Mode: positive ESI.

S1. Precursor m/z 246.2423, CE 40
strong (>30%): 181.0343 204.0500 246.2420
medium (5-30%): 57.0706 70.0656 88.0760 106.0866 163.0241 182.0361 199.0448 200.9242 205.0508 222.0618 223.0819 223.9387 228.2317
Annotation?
Main product ions: 228.2317 C14H30NO+, 57.0706 C4H9+. Ion formula C14H32NO2+; adduct and structure open. Much of the strong signal is not assigned to this ion. The spectrum may be mixed. Retention time: 359 s.

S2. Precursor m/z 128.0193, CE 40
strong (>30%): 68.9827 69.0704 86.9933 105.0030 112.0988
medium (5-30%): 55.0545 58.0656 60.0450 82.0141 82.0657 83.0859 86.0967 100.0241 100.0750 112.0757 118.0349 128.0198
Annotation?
Probably not a sample metabolite as such: magnesium adduct ion, MgC3H6NO3+. Retention time: 360 s.

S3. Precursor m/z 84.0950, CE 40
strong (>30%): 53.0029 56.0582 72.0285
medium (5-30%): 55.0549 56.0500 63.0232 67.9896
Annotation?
No confident formula. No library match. The spectrum may be mixed. Retention time: 360 s.

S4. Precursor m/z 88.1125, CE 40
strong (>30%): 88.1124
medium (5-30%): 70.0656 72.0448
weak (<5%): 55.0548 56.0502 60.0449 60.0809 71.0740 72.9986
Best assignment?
No confident formula. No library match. Retention time: 360 s.

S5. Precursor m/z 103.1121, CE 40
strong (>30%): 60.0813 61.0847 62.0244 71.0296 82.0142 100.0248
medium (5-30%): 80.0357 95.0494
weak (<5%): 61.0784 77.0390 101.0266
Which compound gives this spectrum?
By mass alone: 60.0813 C3H10N+. No confident formula. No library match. The spectrum may be mixed. Retention time: 360 s.

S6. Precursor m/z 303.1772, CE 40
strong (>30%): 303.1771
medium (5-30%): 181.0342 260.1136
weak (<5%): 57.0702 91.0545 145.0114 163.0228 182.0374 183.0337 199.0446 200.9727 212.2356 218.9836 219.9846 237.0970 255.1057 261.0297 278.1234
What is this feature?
Ion formula probably C13H28NaO6+. This ion alone may not settle the call. Retention time: 360 s.

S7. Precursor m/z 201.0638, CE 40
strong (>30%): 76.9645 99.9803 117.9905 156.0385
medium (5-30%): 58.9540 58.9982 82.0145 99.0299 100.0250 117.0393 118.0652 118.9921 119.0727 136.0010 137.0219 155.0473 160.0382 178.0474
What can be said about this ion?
By mass alone: 118.0652 C8H8N+. No confident formula. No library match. Retention time: 360 s.

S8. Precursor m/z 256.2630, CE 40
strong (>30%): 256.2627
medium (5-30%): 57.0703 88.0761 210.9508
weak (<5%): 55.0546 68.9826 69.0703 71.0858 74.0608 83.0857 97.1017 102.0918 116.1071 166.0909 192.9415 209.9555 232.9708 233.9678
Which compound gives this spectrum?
Assigned ions: 88.0761 C4H10NO+, 57.0703 C4H9+. [M+H]+ of C16H33NO; probably Palmitamide, CCCCCCCCCCCCCCCC(N)=O or a near isomer. Retention time: 359 s.
Possible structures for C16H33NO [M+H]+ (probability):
47% Palmitamide, CCCCCCCCCCCCCCCC(N)=O
53% something else

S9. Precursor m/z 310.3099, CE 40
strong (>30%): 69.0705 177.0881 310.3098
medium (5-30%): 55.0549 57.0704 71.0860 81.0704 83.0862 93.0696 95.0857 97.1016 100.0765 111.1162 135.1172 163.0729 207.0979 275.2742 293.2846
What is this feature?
Neutral losses: NH3 to 293.2846, H2O + NH3 to 275.2742. Peaks explained: 97.1016 C7H13+, 83.0862 C6H11+, 69.0705 C5H9+, 57.0704 C4H9+. Ion formula C20H40NO+; adduct and structure open. Retention time: 360 s.

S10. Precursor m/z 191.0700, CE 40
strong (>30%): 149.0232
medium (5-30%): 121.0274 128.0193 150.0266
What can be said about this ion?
Neutral losses: C3H6 to 149.0232. Ion formula probably C11H11O3+. Retention time: 359 s.

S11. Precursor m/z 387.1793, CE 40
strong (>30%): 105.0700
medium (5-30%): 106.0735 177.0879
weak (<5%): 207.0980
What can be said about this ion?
Tentatively Cc1ccc(C2OC3COC(c4ccc(C)cc4)OC3C(C(O)CO)O2)cc1 (C22H26O6, [M+H]+). Retention time: 360 s.
Possible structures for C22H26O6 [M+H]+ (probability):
59% Cc1ccc(C2OC3COC(c4ccc(C)cc4)OC3C(C(O)CO)O2)cc1
41% something else

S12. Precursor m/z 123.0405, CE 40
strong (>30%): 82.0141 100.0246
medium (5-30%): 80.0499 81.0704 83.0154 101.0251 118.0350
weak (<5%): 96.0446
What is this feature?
Probably not a sample metabolite as such: magnesium adduct ion, MgC4H7N2O+. Retention time: 360 s.

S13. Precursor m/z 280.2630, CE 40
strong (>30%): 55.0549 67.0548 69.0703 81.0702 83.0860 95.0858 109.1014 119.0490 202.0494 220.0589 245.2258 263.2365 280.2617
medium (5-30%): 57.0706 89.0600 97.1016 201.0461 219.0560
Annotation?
Neutral losses: NH3 to 263.2365, H2O + NH3 to 245.2258. Assigned ions: 263.2365 C18H31O+, 245.2258 C18H29+, 95.0858 C7H11+, 81.0702 C6H9+, 69.0703 C5H9+, 55.0549 C4H7+. Ion formula C18H34NO+; adduct and structure open. Retention time: 361 s.

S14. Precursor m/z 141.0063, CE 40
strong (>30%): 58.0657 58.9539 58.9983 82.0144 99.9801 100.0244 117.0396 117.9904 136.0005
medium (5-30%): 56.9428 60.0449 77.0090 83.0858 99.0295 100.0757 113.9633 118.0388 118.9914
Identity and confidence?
Probably not a sample metabolite as such: magnesium adduct ion, MgC4H6N2Cl+. Retention time: 360 s.

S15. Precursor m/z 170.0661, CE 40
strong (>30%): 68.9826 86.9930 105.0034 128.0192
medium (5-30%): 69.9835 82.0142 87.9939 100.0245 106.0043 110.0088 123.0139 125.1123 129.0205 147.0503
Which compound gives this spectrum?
Probably not a sample metabolite as such: magnesium adduct ion, MgC6H12NO3+. Retention time: 360 s.

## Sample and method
Organism: Homo sapiens
Acquired on: Thermo Q Exactive HF-X Orbitrap
Method: positive ion mode
Material: gastric cancer cells
Genotype: non-targeting control shRNA
Strain: SNU-668 Erastin-resistant
Sample: treatment: Control
Study: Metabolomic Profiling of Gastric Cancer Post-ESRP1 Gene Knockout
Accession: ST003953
